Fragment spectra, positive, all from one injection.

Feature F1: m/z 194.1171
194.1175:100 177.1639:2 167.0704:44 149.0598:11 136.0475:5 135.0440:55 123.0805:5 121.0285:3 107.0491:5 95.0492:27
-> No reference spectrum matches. No formula scored well. By mass alone: 123.0805 C8H11O+, 107.0491 C7H7O+, 95.0492 C6H7O+. Retention time: 589 s.

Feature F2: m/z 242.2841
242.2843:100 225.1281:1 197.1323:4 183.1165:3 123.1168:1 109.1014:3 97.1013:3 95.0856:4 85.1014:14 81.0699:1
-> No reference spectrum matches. No formula scored well. By mass alone: 85.1014 C6H13+. Retention time: 590 s.

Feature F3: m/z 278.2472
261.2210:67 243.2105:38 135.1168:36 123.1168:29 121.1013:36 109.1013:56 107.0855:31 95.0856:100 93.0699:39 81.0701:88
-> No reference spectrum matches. No formula scored well. By mass alone: 135.1168 C10H15+, 123.1168 C9H15+, 121.1013 C9H13+, 109.1013 C8H13+, 107.0855 C8H11+, 95.0856 C7H11+, 93.0699 C7H9+, 81.0701 C6H9+. Retention time: 591 s.

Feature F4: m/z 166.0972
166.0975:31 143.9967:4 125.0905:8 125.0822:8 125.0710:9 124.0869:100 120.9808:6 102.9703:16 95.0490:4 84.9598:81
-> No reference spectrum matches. No formula scored well. By mass alone: 125.0822 C5H9N4+, 125.0710 C6H9N2O+, 124.0869 C6H10N3+. Retention time: 592 s.

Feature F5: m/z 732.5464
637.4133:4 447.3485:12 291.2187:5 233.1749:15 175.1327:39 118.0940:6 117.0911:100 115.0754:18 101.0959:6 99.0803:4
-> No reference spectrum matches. No formula scored well. By mass alone: 117.0911 C6H13O2+, 115.0754 C6H11O2+. Retention time: 592 s.

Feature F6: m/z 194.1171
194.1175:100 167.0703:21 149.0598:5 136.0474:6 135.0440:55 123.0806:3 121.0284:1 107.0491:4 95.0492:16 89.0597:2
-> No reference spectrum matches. No formula scored well. By mass alone: 107.0491 C7H7O+, 95.0492 C6H7O+. Retention time: 595 s.

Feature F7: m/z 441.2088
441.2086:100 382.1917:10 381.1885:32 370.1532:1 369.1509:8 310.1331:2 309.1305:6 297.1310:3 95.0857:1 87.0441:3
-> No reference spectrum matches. No formula scored well. By mass alone: 87.0441 C4H7O2+. Retention time: 598 s.

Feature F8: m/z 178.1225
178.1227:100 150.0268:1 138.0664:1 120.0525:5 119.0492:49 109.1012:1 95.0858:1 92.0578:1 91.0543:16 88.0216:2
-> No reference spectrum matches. No formula scored well. By mass alone: 91.0543 C7H7+. Commonly read as 91.0543 (benzyl or tropylium), though other structures fit. Retention time: 599 s.

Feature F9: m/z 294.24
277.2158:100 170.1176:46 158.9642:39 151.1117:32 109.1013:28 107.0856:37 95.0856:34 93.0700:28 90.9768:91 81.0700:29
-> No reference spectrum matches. No formula scored well. By mass alone: 93.0700 C7H9+, 81.0700 C6H9+. Retention time: 604 s.

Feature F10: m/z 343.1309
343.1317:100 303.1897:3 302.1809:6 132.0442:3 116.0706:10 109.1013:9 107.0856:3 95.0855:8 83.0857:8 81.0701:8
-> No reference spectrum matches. No formula scored well. By mass alone: 116.0706 C5H10NO2+, 109.1013 C8H13+, 107.0856 C8H11+, 95.0855 C7H11+, 83.0857 C6H11+, 81.0701 C6H9+. Retention time: 604 s.

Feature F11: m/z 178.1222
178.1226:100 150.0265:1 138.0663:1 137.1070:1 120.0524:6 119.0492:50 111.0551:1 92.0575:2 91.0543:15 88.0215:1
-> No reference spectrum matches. No formula scored well. By mass alone: 91.0543 C7H7+. Commonly read as 91.0543 (benzyl or tropylium), though other structures fit. Retention time: 605 s.

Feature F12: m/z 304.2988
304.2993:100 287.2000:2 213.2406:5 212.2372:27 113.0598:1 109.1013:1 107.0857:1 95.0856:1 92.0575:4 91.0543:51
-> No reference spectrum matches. No formula scored well. By mass alone: 91.0543 C7H7+. Commonly read as 91.0543 (benzyl or tropylium), though other structures fit. Retention time: 607 s.

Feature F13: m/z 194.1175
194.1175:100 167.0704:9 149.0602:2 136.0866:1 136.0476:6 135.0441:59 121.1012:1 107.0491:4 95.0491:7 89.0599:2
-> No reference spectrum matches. No formula scored well. By mass alone: 107.0491 C7H7O+, 95.0491 C6H7O+. Retention time: 607 s.

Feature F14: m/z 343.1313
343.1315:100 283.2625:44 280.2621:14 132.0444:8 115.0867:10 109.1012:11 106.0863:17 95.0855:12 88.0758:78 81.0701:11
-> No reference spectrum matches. No formula scored well. By mass alone: 115.0867 C5H11N2O+, 109.1012 C8H13+, 106.0863 C4H12NO2+, 95.0855 C7H11+, 88.0758 C4H10NO+, 81.0701 C6H9+. Retention time: 609 s.

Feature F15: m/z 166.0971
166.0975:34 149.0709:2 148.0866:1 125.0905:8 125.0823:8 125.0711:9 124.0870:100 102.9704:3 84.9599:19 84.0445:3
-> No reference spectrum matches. No formula scored well. By mass alone: 125.0711 C6H9N2O+, 124.0870 C6H10N3+. Retention time: 610 s.

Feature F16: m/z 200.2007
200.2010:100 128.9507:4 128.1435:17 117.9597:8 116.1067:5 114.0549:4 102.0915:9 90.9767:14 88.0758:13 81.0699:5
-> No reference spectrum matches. No formula scored well. By mass alone: 128.1435 C8H18N+, 102.0915 C5H12NO+, 88.0758 C4H10NO+. Retention time: 610 s.

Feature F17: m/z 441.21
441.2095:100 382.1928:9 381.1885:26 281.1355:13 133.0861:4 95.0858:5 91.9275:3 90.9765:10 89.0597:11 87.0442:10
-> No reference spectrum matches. No formula scored well. By mass alone: 133.0861 C6H13O3+, 95.0858 C7H11+, 89.0597 C4H9O2+, 87.0442 C4H7O2+. Commonly read as 133.0861 (polyethylene glycol unit), 89.0597 (polyethylene glycol unit), though other structures fit. Retention time: 610 s.

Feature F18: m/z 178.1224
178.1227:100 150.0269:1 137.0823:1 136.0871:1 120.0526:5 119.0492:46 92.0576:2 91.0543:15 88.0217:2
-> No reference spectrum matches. No formula scored well. By mass alone: 91.0543 C7H7+. Commonly read as 91.0543 (benzyl or tropylium), though other structures fit. Retention time: 611 s.

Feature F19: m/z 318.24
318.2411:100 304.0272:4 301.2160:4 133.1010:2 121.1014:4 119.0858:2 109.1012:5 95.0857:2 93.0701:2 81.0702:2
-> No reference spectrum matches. No formula scored well. By mass alone: 121.1014 C9H13+, 109.1012 C8H13+, 95.0857 C7H11+, 93.0701 C7H9+, 81.0702 C6H9+. Retention time: 611 s.

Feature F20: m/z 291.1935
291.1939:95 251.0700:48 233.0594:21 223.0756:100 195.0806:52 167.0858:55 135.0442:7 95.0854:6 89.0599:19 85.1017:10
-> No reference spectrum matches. No formula scored well. By mass alone: 95.0854 C7H11+, 89.0599 C4H9O2+, 85.1017 C6H13+. Commonly read as 89.0599 (polyethylene glycol unit), though other structures fit. Retention time: 612 s.

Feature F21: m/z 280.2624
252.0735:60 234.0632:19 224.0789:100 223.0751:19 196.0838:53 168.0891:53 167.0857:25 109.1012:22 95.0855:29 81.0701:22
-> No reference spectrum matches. No formula scored well. By mass alone: 109.1012 C8H13+, 95.0855 C7H11+, 81.0701 C6H9+. Retention time: 613 s.

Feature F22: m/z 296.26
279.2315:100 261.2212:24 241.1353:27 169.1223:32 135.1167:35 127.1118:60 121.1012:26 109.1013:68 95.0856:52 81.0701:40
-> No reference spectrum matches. No formula scored well. By mass alone: 135.1167 C10H15+, 127.1118 C8H15O+, 121.1012 C9H13+, 109.1013 C8H13+, 95.0856 C7H11+, 81.0701 C6H9+. Retention time: 614 s.

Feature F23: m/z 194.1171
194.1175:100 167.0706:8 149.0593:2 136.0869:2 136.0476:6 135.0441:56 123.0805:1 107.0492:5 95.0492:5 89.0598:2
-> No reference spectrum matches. No formula scored well. By mass alone: 107.0492 C7H7O+, 95.0492 C6H7O+. Retention time: 614 s.

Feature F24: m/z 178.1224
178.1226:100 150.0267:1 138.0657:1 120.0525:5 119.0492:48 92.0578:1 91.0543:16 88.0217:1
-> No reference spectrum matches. No formula scored well. By mass alone: 91.0543 C7H7+. Commonly read as 91.0543 (benzyl or tropylium), though other structures fit. Retention time: 616 s.

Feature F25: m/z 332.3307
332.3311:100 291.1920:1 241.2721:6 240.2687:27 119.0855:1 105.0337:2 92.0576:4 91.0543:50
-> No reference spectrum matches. No formula scored well. By mass alone: 91.0543 C7H7+. Commonly read as 91.0543 (benzyl or tropylium), though other structures fit. Retention time: 617 s.

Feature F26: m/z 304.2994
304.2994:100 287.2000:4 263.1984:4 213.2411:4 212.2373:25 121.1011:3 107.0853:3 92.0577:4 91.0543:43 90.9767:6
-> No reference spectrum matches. No formula scored well. By mass alone: 121.1011 C9H13+, 107.0853 C8H11+, 91.0543 C7H7+. Commonly read as 91.0543 (benzyl or tropylium), though other structures fit. Retention time: 617 s.

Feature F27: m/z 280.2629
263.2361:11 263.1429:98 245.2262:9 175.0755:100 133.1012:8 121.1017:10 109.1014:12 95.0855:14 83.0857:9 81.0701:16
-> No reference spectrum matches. No formula scored well. By mass alone: 121.1017 C9H13+, 109.1014 C8H13+, 95.0855 C7H11+, 83.0857 C6H11+, 81.0701 C6H9+. Retention time: 618 s.

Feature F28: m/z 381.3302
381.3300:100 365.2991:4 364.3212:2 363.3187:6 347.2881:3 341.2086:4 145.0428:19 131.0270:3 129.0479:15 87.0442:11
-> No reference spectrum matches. No formula scored well. By mass alone: 87.0442 C4H7O2+. Retention time: 619 s.

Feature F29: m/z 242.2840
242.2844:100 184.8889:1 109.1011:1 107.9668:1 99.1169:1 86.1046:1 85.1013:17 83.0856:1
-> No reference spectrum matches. No formula scored well. By mass alone: 85.1013 C6H13+. Retention time: 620 s.

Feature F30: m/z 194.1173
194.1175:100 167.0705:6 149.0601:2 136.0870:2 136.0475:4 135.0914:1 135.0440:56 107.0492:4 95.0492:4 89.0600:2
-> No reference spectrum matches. No formula scored well. By mass alone: 107.0492 C7H7O+, 95.0492 C6H7O+. Retention time: 621 s.

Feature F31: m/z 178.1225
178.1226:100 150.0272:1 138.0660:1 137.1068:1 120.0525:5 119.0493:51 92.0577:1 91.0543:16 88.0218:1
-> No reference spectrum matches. No formula scored well. By mass alone: 91.0543 C7H7+. Commonly read as 91.0543 (benzyl or tropylium), though other structures fit. Retention time: 622 s.

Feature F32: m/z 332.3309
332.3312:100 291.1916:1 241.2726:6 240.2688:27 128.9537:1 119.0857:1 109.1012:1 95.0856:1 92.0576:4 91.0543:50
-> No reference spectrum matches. No formula scored well. By mass alone: 91.0543 C7H7+. Commonly read as 91.0543 (benzyl or tropylium), though other structures fit. Retention time: 622 s.

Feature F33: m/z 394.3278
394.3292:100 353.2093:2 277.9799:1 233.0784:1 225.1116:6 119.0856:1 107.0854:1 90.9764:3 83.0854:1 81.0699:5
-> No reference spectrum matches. No formula scored well. By mass alone: 119.0856 C9H11+, 107.0854 C8H11+, 83.0854 C6H11+, 81.0699 C6H9+. Retention time: 630 s.

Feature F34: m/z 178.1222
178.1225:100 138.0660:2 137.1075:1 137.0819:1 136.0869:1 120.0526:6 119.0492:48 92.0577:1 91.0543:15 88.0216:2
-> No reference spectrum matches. No formula scored well. By mass alone: 91.0543 C7H7+. Commonly read as 91.0543 (benzyl or tropylium), though other structures fit. Retention time: 635 s.

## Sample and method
Source given for the study: environmental samples
Mass spectrometer: Q Exactive
Preparation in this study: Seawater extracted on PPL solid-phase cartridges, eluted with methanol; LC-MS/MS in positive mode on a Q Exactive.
Sample: material: seawater dissolved organic matter; extract: PPL solid-phase extraction; method: positive mode
Title: Marine DOM Hawaii K-Bay Survey
Tags: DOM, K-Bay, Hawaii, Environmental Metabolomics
